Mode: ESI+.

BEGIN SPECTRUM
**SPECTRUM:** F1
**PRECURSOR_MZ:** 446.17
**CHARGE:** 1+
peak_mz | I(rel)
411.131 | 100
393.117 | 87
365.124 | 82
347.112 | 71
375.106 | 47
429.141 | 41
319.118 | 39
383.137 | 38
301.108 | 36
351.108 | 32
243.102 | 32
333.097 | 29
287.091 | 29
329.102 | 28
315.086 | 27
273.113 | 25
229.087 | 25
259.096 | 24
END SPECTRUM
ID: No annotation. Retention time: 3.2 min.

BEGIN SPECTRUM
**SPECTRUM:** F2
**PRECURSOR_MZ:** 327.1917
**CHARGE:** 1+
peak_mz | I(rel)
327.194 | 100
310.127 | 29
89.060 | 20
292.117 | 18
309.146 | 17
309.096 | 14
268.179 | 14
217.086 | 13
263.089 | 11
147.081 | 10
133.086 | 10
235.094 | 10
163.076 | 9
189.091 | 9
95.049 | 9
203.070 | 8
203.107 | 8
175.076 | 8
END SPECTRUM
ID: By mass alone: 133.086 C6H13O3+, 95.049 C6H7O+, 89.060 C4H9O2+. Retention time: 3.2 min.

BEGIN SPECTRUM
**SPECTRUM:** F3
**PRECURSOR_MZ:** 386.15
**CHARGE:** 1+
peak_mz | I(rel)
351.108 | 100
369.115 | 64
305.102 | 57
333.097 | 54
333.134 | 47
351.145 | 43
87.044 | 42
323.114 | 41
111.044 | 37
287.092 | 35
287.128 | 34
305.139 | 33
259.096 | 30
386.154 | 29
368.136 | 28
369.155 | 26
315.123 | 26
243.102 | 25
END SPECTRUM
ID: Likely calcium adduct ion: CaC16H28NO7+. Estimated probability 0.64. Retention time: 3.2 min.

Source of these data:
Source given for the study: environmental samples
MS platform: Q Exactive
Study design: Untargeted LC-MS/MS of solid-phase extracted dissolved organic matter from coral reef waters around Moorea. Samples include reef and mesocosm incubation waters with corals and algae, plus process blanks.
Setting: coral reef, Moorea
Extract: solid-phase extraction (PPL)
Material: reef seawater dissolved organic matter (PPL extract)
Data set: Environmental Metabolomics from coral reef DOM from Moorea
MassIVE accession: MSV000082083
